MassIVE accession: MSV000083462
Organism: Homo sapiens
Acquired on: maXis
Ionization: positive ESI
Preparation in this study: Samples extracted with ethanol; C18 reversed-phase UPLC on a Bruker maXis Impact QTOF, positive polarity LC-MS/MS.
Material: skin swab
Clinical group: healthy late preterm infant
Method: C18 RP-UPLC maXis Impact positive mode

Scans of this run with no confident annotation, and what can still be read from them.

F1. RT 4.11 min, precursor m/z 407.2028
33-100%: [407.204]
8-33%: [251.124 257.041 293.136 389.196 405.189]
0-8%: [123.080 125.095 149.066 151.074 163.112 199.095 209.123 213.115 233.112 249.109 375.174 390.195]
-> Ion formula probably C22H31O7+. A better scan would help confirm this.

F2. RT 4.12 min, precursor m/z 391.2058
33-100%: [391.209 [precursor]]
8-33%: [373.200 [C20H30NaO5+] 389.200]
0-8%: [109.064 109.104 111.077 [C5H12NaO+] 123.079 139.072 [C6H12NaO2+] 143.070 145.101 [C11H13+] 165.090 175.097 [C8H15O4+] 213.109 [C9H18NaO4+] 217.110 [C10H17O5+] 273.070 374.197 375.215 389.245]
-> Ion formula probably C20H32NaO6+. A better scan would help confirm this. Confidence 0.79.

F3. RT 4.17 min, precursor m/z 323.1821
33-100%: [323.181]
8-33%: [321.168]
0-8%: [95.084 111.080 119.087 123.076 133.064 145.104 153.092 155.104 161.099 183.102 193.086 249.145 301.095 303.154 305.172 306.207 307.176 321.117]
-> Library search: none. Tentative formulas, best first: C13H27N2O7+ (score 0.59, explains 66%). If right, neutral C13H26N2O7, [M+H]+. If C13H27N2O7+: assigned ions: 305.172 C13H25N2O6+, 249.145 C10H21N2O5+, 193.086 C11H13O3+, 183.102 C10H15O3+, 153.092 C9H13O2+, 133.064 C9H9O+, 123.076 C3H11N2O3+, 119.087 C9H11+, 111.080 C7H11O+, 95.084 C7H11+. Mass differences fit H2O to 305.172.

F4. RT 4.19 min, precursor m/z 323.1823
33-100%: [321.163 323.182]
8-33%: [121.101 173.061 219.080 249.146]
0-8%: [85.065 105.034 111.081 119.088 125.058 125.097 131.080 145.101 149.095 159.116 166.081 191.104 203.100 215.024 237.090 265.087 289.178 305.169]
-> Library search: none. No confident formula. Mass differences fit H2O to 305.169. By mass alone: 131.080 C5H11N2O2+.

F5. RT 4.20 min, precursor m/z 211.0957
33-100%: [105.034 [C7H5O+ benzoyl] 149.059 [C9H9O2+ (*CCOC(=O)c1ccccc1)]]
8-33%: [95.050 [C6H7O+]]
0-8%: [77.040 106.036 150.061 203.095]
-> [M+H]+ of C11H14O4, probably 2-(2-Hydroxyethoxy)ethyl benzoate, O=C(OCCOCCO)c1ccccc1. Likely class: Benzene and substituted derivatives. Confidence 0.75.
Chance of each structure for C11H14O4 [M+H]+: 2-(2-Hydroxyethoxy)ethyl benzoate, O=C(OCCOCCO)c1ccccc1: 0.75; other: 0.25

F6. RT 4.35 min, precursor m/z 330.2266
33-100%: [149.059 [C9H9O2+] 209.117]
8-33%: [105.033 [C7H5O+] 125.059 [C7H9O2+]]
0-8%: [93.070 95.085 97.064 109.102 119.087 121.066 121.101 123.080 125.095 127.112 133.102 135.080 135.115 137.095 145.101 147.079 149.097 150.062 155.104 161.096 163.112 [C11H15O+] 165.090 165.126 167.109 181.121 [C11H17O2+] 183.137 189.127 191.106 197.116 210.118 215.024 295.190]
-> C17H32NO5+; most likely C17H28O5 as [M+NH4]+. No structure assigned. A better scan would help confirm this. Confidence 0.76.

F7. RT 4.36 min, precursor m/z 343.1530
33-100%: [105.033 [C7H5O+] 163.075 [C10H11O2+]]
8-33%: [105.070 [C8H9+] 123.081 [C8H11O+] 125.096 [C8H13O+] 127.110 [C8H15O+] 135.077 149.096 [C10H13O+] 163.112 [C11H15O+] 164.075 165.128 [C11H17O+]]
0-8%: [95.083 107.047 107.089 109.064 [C7H9O+] 109.102 [C8H13+] 111.079 [C7H11O+] 117.066 121.101 [C9H13+] 125.065 127.075 [C7H11O2+] 135.115 137.101 141.089 145.100 [C11H13+] 147.117 [C11H15+] 149.062 [C9H9O2+] 151.114 [C10H15O+] 153.090 [C9H13O2+] 155.106 [C9H15O2+] 166.063 175.147 [C13H19+] 177.091 [C11H13O2+] 183.103 [C10H15O3+] 193.092 293.208]
-> Likely Di(propylene glycol) dibenzoate, CC(COCC(C)OC(=O)c1ccccc1)OC(=O)c1ccccc1 or a close isomer (C20H22O5, [M+H]+). Likely class: Benzene and substituted derivatives. Confidence 0.74.
Chance of each structure for C20H22O5 [M+H]+: Di(propylene glycol) dibenzoate, CC(COCC(C)OC(=O)c1ccccc1)OC(=O)c1ccccc1: 0.44; 2-(2-benzoyloxypropoxy)propyl benzoate, CC(COC(=O)c1ccccc1)OCC(C)OC(=O)c1ccccc1: 0.14; 3-(3-benzoyloxypropoxy)propyl benzoate, O=C(OCCCOCCCOC(=O)c1ccccc1)c1ccccc1: 0.11; other: 0.31

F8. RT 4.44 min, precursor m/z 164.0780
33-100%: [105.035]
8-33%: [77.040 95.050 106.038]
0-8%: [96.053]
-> Composition C10H11O2+; not identified further. The selected precursor is its M+1 isotope peak. Confidence 0.96.

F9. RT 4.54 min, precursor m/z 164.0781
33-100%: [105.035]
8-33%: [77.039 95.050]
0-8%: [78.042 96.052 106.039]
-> Composition C10H11O2+; not identified further. The selected precursor is its M+1 isotope peak. Confidence 0.95.

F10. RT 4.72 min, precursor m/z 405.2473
33-100%: [97.101 [C7H13+] 125.096 [C8H13O+] 171.101 [C9H15O3+] 189.111 [C9H17O4+] 217.143 [C11H21O4+] 227.127 [C12H19O4+] 245.137 [C12H21O5+] 387.236 [C20H35O7+]]
8-33%: [83.086 [C6H11+] 107.085 [C8H11+] 109.099 126.101 135.080 [C9H11O+] 143.105 [C8H15O2+] 153.091 [C9H13O2+] 190.116 218.147 229.144 [C12H21O4+] 293.210 [C18H29O3+] 369.224 [C20H33O6+] 388.239 403.208]
0-8%: [79.053 [C6H7+] 81.070 [C6H9+] 95.087 [C7H11+] 139.112 [C9H15O+] 147.117 [C11H15+] 149.059 [C9H9O2+] 151.110 173.117 193.122 [C12H17O2+] 211.134 [C12H19O3+] 228.130 246.142 294.211 403.172]
-> Ion formula probably C20H37O8+.

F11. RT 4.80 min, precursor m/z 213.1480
33-100%: [105.034 [C7H5O+] 149.060]
8-33%: [95.049 [C6H7O+] 106.037 150.063]
0-8%: [93.070 [C7H9+] 169.072 193.076]
-> Composition C12H21O3+; not identified further. A better scan would help confirm this. Confidence 0.97.

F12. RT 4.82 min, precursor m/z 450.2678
33-100%: [125.096 [C8H13O+] 189.112 [C9H17O4+] 227.127 [C12H19O4+] 245.137 [C12H21O5+]]
8-33%: [97.102 [C7H13+] 135.080 [C9H11O+] 171.102 [C9H15O3+] 246.140 333.170 [C19H25O5+] 397.225 [C21H33O7+] 415.234 [C21H35O8+] 447.241]
0-8%: [107.084 109.104 126.100 143.107 [C8H15O2+] 153.090 [C9H13O2+] 190.117 191.105 209.116 [C12H17O3+] 211.096 225.111 228.131 233.079 233.148 235.093 251.125 267.117 267.159 391.202 398.218 [C20H32NO7+] 416.228 [C20H34NO8+] 431.238 433.249 447.199 448.270]
-> Ion formula probably C21H40NO9+.

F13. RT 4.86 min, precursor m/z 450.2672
33-100%: [125.096 [C8H13O+] 189.111 [C9H17O4+] 227.127 [C12H19O4+] 245.137 [C12H21O5+]]
8-33%: [97.102 [C7H13+] 171.102 [C9H15O3+] 228.133 333.167 [C19H25O5+] 397.221 [C21H33O7+] 415.231 [C21H35O8+]]
0-8%: [81.070 [C6H9+] 83.086 [C6H11+] 107.048 [C7H7O+] 107.085 [C8H11+] 126.099 143.105 [C8H15O2+] 153.091 [C9H13O2+] 167.104 190.117 191.110 211.092 223.128 246.144 249.107 249.144 334.172 335.179 349.192 391.214 398.224 416.235 431.244 433.259 447.237 448.233 448.277]
-> Ion formula probably C21H40NO9+.

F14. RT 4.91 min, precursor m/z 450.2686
33-100%: [125.096 [C8H13O+] 189.112 [C9H17O4+] 227.127 [C12H19O4+] 245.138 [C12H21O5+]]
8-33%: [97.101 [C7H13+] 171.101 [C9H15O3+] 228.132 246.142 397.220 [C21H33O7+] 415.234 [C21H35O8+]]
0-8%: [107.086 [C8H11+] 109.100 123.082 126.099 135.081 [C9H11O+] 137.061 143.109 153.090 [C9H13O2+] 172.106 175.093 190.114 191.107 207.100 245.067 277.213 333.169 391.215 398.225 416.232 [C20H34NO8+] 417.239 431.227 433.258 447.199 447.243 447.276 448.237]
-> Ion formula probably C21H40NO9+.

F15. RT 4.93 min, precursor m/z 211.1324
33-100%: [105.034 [C7H5O+] 149.060 [C9H9O2+]]
8-33%: [95.048 [C6H7O+]]
0-8%: [77.041 [C6H5+] 83.049 [C5H7O+] 105.070 [C8H9+] 106.039 107.048 [C7H7O+] 109.063 133.102 [C10H13+] 150.063 153.023]
-> C12H19O3+; most likely C12H18O3 as [M+H]+. No structure assigned. Confidence 0.84.
